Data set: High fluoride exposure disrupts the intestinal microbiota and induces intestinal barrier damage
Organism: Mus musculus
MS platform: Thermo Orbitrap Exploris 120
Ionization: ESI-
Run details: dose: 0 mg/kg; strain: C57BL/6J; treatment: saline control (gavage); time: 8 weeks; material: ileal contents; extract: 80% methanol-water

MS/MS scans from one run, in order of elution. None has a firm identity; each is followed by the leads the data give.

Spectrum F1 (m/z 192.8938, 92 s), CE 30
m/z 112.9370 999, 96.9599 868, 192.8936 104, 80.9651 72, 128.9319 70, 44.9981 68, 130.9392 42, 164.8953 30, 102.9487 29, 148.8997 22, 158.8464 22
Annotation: Reads as inorganic or metal-containing ion.

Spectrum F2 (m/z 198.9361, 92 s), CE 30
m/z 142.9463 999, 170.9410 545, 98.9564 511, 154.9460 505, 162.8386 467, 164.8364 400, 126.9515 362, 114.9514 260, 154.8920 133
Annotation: Reads as inorganic or metal-containing ion.

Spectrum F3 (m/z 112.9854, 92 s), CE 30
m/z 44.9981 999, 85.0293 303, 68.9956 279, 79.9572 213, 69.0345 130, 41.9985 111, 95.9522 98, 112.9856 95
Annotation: C2F3O2-; most likely C2HF3O2 as [M-H]-. No structure assigned. The spectrum may be mixed.

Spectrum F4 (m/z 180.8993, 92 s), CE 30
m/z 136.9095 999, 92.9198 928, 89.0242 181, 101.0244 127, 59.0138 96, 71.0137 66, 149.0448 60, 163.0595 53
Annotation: Reads as inorganic or metal-containing ion. This scan alone may not settle the call.

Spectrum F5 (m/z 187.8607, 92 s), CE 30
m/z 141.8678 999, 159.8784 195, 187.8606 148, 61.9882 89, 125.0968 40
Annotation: Reads as inorganic or metal-containing ion.

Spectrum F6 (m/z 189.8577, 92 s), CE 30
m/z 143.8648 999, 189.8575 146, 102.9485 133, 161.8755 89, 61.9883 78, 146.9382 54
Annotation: Reads as inorganic or metal-containing ion. This scan alone may not settle the call.

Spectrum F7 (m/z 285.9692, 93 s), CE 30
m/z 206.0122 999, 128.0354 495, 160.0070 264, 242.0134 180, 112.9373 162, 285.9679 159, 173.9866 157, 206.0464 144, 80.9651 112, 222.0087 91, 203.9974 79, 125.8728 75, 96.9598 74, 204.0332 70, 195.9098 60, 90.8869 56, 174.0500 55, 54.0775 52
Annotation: Mass differences fit SO3 to 206.0122. Ranked ion formulas (unconfirmed): C6H8NO8S2- (score 0.58, explains 60%). If right, neutral C6H9NO8S2, [M-H]-. Assuming C6H8NO8S2-: peaks explained: 206.0122 C6H8NO5S-, 203.9974 C6H6NO5S-, 173.9866 C5H4NO4S-, 160.0070 C5H6NO3S-, 128.0354 C5H6NO3-, 112.9373 HO3S2-, 96.9598 HO4S-, 80.9651 HO3S-.

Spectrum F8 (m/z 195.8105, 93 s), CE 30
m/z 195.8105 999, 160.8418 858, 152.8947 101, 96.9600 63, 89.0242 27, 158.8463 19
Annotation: Reads as inorganic or metal-containing ion. This scan alone may not settle the call.

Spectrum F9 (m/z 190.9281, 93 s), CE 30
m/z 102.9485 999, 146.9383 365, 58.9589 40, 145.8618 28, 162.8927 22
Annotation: Reads as inorganic or metal-containing ion.

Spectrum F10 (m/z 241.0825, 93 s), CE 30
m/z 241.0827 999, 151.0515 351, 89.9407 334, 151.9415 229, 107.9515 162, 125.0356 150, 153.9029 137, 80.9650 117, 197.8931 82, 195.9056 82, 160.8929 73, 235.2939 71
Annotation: [M-H]- of C10H14N2O5; best candidate, uncertain: Thymidine, Cc1cn(C2CC(O)C(CO)O2)c(=O)[nH]c1=O.

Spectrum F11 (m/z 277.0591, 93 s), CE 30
m/z 191.0827 999 = C10H11N2O2-, 125.0358 934 = C5H5N2O2-, 80.9653 883, 233.0923 767, 187.0229 636, 113.0356 600 = C4H5N2O2-, 127.0509 550 = C5H7N2O2-
Annotation: [M+Cl]- of C10H14N2O5; best candidate, uncertain: Thymidine, Cc1cn(C2CC(O)C(CO)O2)c(=O)[nH]c1=O. Likely class: Pyrimidine nucleosides. Another ion of the same compound would help confirm this.

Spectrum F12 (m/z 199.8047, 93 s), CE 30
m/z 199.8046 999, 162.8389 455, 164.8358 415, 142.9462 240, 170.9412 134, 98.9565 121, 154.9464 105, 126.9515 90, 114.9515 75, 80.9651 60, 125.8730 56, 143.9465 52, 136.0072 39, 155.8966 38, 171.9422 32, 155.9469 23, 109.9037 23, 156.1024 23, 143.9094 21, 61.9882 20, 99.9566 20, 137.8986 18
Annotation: Reads as inorganic or metal-containing ion.

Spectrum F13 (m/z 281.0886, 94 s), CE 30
m/z 281.0884 999 = C11H13N4O5- precursor, 135.0307 239 = C5H3N4O-, 53.9733 22, 273.2357 21, 201.0377 21
Annotation: C11H13N4O5-; most likely C11H14N4O5 as [M-H]-. No structure assigned.
Structure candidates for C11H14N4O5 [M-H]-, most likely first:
  2'-O-Methylinosine, COC1C(O)C(CO)OC1n1cnc2c(O)ncnc21: 0.28
  none of these: 0.72

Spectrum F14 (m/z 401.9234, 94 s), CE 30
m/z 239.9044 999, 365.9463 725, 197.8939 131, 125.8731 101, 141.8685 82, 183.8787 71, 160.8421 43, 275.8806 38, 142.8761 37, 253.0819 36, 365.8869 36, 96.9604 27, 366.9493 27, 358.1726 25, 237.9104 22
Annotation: Reads as inorganic or metal-containing ion.

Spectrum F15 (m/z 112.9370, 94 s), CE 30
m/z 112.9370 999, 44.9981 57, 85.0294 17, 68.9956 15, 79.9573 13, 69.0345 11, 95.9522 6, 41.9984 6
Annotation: Unknown.
